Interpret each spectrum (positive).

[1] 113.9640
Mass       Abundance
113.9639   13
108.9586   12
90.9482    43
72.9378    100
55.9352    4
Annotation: Reads as iron adduct ion (FeC2H4NO+). tR 0.5 min.

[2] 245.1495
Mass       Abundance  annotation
245.1509   19         precursor
228.1239   6          C11H18NO4+
216.9682   3
203.1494   3
200.1284   10         C10H18NO3+
190.9520   4
175.1086   2
172.9534   4
165.0072   3
158.0817   7          C7H12NO3+
157.0977   3
133.0678   2
132.0657   100        C5H10NO3+
116.0707   3
115.0872   5          C5H11N2O+
114.0913   3
114.0554   2
112.0508   3
86.0970    58         C5H12N+
86.0607    9          C4H8NO+
72.9472    2
70.0660    5          C4H8N+
56.9657    2
Annotation: [M+H]+ of C11H20N2O4; a weak lead is CC(C)CC(N)C(=O)N1CC(O)CC1C(=O)O or something close to it. Likely class: Carboxylic acids and derivatives. tR 0.4 min.
Candidates for C11H20N2O4 [M+H]+, with the chance of each: CC(C)CC(N)C(=O)N1CC(O)CC1C(=O)O 68%; isoleucyl-hydroxyproline, CCC(C)C(N)C(=O)N1CC(O)CC1C(=O)O 13%; something else 19%

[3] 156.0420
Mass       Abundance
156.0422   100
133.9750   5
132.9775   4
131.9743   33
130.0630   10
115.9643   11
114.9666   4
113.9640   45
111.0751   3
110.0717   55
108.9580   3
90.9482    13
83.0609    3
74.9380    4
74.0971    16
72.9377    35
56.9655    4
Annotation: Unknown. tR 0.6 min.

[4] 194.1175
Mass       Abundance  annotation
194.1176   100        precursor
188.9250   5
136.0475   3
135.0914   8
135.0442   56         C8H7O2+
131.9740   2
113.9642   2
107.0495   3          C7H7O+
96.0982    2
89.0601    4
84.9605    2
70.1010    1
58.0659    18         C3H8N+
Annotation: Tentatively (4-carboxyphenyl)methyl-trimethylazanium, C[N+](C)(C)Cc1ccc(C(=O)O)cc1 (C11H16NO2, [M]+). tR 0.6 min.
Candidates for C11H16NO2 [M]+, with the chance of each: (4-carboxyphenyl)methyl-trimethylazanium, C[N+](C)(C)Cc1ccc(C(=O)O)cc1 55%; (3-carboxyphenyl)methyl-trimethylazanium, C[N+](C)(C)Cc1cccc(C(=O)O)c1 6%; something else 39%

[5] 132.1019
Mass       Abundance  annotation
91.0587    2
90.0555    73         C3H8NO2+
87.1002    4
87.0558    3
86.0970    100        C5H12N+
69.0706    3
Annotation: [M+H]+ of C6H13NO2; a weak lead is Leucine, CC(C)CC(N)C(=O)O or something close to it. Likely class: Carboxylic acids and derivatives. tR 0.4 min.
Candidates for C6H13NO2 [M+H]+, with the chance of each: Leucine, CC(C)CC(N)C(=O)O 55%; Isoleucine, CCC(C)C(N)C(=O)O 6%; something else 39%

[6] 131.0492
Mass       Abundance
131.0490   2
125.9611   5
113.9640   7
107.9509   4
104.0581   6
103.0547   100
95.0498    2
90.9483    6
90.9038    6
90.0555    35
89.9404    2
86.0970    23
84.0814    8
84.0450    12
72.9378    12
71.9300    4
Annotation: Mass differences fit CO to 103.0547. Low-mass fragments fit 103.0547 C8H7+, 84.0814 C5H10N+. tR 0.5 min.

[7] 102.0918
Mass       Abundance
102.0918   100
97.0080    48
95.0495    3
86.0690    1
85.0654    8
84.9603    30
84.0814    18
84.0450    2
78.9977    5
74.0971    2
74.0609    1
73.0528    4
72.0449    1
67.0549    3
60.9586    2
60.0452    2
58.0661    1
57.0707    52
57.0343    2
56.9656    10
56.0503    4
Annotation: Mass differences fit NH3 to 85.0654, H2O to 84.0814, CH3NO to 57.0707. Low-mass fragments fit 85.0654 C5H9O+, 84.0814 C5H10N+. Commonly read as 84.0814 (lysine or pipecolate immonium), though other structures fit. tR 0.7 min.

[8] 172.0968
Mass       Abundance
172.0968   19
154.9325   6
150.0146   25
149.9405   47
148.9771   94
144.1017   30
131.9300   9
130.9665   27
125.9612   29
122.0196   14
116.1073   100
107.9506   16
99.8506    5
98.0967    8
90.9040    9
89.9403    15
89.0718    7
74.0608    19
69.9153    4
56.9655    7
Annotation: Likely formula C8H13NO3 ([M+H]+, ion C8H14NO3+). Some main peaks are unassigned, so the spectrum may be mixed. tR 0.7 min.

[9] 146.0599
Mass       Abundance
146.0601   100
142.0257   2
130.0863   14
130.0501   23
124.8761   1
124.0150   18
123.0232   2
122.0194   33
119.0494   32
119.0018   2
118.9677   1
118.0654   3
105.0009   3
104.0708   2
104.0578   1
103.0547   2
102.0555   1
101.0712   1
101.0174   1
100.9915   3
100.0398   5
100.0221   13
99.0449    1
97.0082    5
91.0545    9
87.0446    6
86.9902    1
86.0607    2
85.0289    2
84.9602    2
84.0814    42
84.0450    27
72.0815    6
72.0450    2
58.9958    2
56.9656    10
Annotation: Ion formula C9H8NO+; adduct and structure open. This scan alone may not settle the call. tR 0.5 min.

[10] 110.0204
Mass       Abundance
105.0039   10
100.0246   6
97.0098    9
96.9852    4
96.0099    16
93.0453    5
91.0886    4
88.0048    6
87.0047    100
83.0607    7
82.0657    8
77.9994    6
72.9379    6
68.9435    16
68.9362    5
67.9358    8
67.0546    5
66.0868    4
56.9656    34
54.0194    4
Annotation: Reads as magnesium adduct ion (MgC2H4N3O+). This scan alone may not settle the call. tR 0.6 min.

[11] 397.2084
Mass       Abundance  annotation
397.2085   100        precursor
353.2179   9
351.2023   18
344.0544   7
334.1744   10
320.1510   7
320.1155   6
307.2119   17
290.1873   15         C16H24N3O2+
156.0770   35         C6H10N3O2+
110.0715   53         C5H8N3+
95.0608    11         C5H7N2+
83.0609    6          C4H7N2+
Annotation: Likely formula C18H28N4O6 ([M+H]+, ion C18H29N4O6+). Likely class: Carboxylic acids and derivatives. tR 0.5 min.

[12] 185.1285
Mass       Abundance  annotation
185.1283   16         precursor
143.1181   13         C7H15N2O+
127.0950   4
126.0915   100        C7H12NO+
125.1076   23         C7H13N2+
100.0762   6          C5H10NO+
98.0607    6          C5H8NO+
Annotation: Likely formula C9H16N2O2 ([M+H]+, ion C9H17N2O2+). tR 0.6 min.
Candidates for C9H16N2O2 [M+H]+, with the chance of each: N-[3-(2-oxopyrrolidin-1-yl)propyl]acetamide, CC(=O)NCCCN1CCCC1=O 44%; something else 56%

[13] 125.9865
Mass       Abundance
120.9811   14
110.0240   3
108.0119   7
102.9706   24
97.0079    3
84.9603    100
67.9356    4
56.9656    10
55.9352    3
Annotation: Reads as calcium adduct ion (CaC3H4NO2+). tR 0.6 min.

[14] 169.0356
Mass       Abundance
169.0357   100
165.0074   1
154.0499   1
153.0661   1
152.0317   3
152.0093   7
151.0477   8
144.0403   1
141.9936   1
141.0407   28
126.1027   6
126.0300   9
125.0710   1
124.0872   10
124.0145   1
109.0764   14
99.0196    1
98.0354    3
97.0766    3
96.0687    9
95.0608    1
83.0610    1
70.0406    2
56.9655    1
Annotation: Likely Uric acid, O=c1[nH]c(=O)c2[nH]c(O)nc2[nH]1 (C5H4N4O3, [M+H]+). tR 0.4 min.

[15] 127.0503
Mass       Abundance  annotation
127.0503   100        precursor
121.9667   1
120.9812   1
118.9441   1
116.9724   2
113.9635   1
111.0271   1
110.0604   1
110.0240   27         C5H4NO2+
109.0400   6          C5H5N2O+
109.0287   2
108.0116   2
102.9705   2
100.0247   1
99.0447    1
85.9461    1
84.9604    7
84.0450    8          C4H6NO+
82.0657    2
82.0292    2          C4H4NO+
81.0453    3          C4H5N2+
81.0340    2
72.9379    1
71.0500    1
70.0658    1
69.0341    2          C4H5O+
67.9355    2
57.9356    2
56.9655    3
56.0504    2          C3H6N+
55.9352    2
54.0347    1
53.0395    1
Annotation: Likely Thymine, Cc1cnc(O)nc1O (C5H6N2O2, [M+H]+). Likely class: Diazines. tR 0.5 min.
Candidates for C5H6N2O2 [M+H]+, with the chance of each: Thymine, Cc1cnc(O)nc1O 81%; 5-methyl-1,2-dihydropyridazine-3,4-dione, Cc1c[nH][nH]c(=O)c1=O 3%; something else 16%

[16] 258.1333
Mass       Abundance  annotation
258.1342   18         precursor
212.1284   14         C11H18NO3+
186.9886   3
185.0764   2
184.0731   6
182.1163   2
164.1071   2
154.9692   11
143.0578   8
141.0717   4
140.0683   51
127.0503   6
126.0664   10
125.0714   2
125.0001   9
112.0396   3
105.1105   2
104.1074   100        C5H14NO+
97.0289    8          C5H5O2+
86.0971    12         C5H12N+
74.0971    2
60.0817    2
Annotation: Ion formula C12H20NO5+; adduct and structure open. Likely class: Carboxylic acids and derivatives. This scan alone may not settle the call. tR 0.4 min.

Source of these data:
Organism: Rattus norvegicus
Acquired on: Q Exactive
Study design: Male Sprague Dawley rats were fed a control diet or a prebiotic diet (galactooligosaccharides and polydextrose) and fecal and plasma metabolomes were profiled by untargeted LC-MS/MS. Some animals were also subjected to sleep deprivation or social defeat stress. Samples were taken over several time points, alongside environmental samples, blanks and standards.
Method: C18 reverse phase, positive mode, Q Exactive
Treatment: control diet
Sleep: ad libitum
Material: blood plasma
Strain: Sprague Dawley
Latitude and longitude as deposited: 42.06 N, 87.67 W
Extract: methanol-water methanol-water (4:1)
Time: time point 4
Study: ONR Primary - Stool and Plasma
